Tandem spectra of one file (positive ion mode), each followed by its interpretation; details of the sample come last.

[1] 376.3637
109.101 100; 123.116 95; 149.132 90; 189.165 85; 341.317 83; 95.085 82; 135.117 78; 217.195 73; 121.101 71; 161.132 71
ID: Small ions: 135.117 C10H15+. Elutes at 13.0 min.

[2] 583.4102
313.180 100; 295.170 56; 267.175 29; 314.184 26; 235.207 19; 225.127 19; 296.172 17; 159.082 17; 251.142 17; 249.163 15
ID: Tentative composition C40H55O3+. This scan alone may not settle the call. Elutes at 13.8 min.
Assigned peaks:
159.082 = C11H11O+
225.127 = C16H17O+
235.207 = C16H27O+
249.163 = C19H21+
251.142 = C18H19O+
267.175 = C19H23O+
295.170 = C20H23O2+
313.180 = C20H25O3+
Ranked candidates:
violaxanthin, CC(C=CC=C(C)C=CC12OC1(C)CC(O)CC2(C)C)=CC=CC=C(C)C=CC=C(C)C=CC12OC1(C)CC(O)CC2(C)C as [M+H-H2O]+: 22%
Adonixanthin, CC(C=CC=C(C)C=CC1=C(C)CC(O)CC1(C)C)=CC=CC=C(C)C=CC=C(C)C=CC1=C(C)C(=O)C(O)CC1(C)C as [M+H]+: 11%
not listed: 67%

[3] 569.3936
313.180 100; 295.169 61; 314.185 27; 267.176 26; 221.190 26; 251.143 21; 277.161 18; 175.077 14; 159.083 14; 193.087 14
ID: Tentative formulas, best first: C34H53N2O5+ (96% of fragment height); C39H53O3+ (96% of fragment height). Elutes at 13.3 min.

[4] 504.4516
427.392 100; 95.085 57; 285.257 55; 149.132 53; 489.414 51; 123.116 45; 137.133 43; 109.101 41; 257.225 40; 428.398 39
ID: Tentative formulas, best first: C31H58N3O2+ (94% of fragment height). Elutes at 14.2 min.

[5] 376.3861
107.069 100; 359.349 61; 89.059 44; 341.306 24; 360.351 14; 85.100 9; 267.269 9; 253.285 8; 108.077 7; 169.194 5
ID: Small ions: 169.194 C12H25+, 107.069 C4H11O3+, 89.059 C4H9O2+, 85.100 C6H13+. Elutes at 13.8 min.

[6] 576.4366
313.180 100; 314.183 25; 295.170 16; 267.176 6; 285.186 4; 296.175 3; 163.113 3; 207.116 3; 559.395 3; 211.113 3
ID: Tentative formulas, best first: C33H58N3O5+ (97% of fragment height). Elutes at 13.5 min.

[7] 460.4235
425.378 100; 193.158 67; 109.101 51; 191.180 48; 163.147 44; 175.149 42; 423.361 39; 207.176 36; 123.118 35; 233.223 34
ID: Small ions: 123.118 C9H15+. Elutes at 13.9 min.

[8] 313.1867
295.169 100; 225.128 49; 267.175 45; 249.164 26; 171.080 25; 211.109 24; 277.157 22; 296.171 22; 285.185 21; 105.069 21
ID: Unknown. Elutes at 13.5 min.

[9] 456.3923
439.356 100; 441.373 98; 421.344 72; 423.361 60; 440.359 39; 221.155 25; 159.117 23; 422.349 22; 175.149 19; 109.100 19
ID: Tentative formulas, best first: C29H50N3O+ (85% of fragment height). Elutes at 13.0 min.

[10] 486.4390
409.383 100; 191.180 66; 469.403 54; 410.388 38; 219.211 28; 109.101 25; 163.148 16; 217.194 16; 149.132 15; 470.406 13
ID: Tentative formulas, best first: C31H56N3O+ (93% of fragment height). Elutes at 14.2 min.

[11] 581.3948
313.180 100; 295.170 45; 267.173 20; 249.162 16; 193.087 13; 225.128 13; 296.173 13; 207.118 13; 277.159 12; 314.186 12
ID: Tentative formulas, best first: C33H58O6P+ (100% of fragment height). Elutes at 13.1 min.

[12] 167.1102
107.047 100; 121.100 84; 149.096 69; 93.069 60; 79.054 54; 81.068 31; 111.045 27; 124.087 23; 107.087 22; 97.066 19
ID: Unassigned. Elutes at 12.9 min.

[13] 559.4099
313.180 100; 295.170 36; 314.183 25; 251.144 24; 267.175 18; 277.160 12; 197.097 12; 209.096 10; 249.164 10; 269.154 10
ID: Tentative formulas, best first: C31H60O6P+ (100% of fragment height); C33H55N2O5+ (100% of fragment height). Elutes at 13.6 min.

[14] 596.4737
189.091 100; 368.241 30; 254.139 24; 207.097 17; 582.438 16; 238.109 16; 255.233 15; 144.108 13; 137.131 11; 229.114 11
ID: Not annotated. Elutes at 13.4 min.

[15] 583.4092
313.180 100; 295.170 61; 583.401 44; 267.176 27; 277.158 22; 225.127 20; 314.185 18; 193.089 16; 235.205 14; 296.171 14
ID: Tentative formulas, best first: C35H55N2O5+ (100% of fragment height). Elutes at 14.2 min.

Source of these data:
Organism: Euphorbia horrida
Acquired on: Maxis II q-TOF
Preparation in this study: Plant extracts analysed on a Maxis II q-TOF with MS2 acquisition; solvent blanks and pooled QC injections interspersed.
Study: Various plant parts
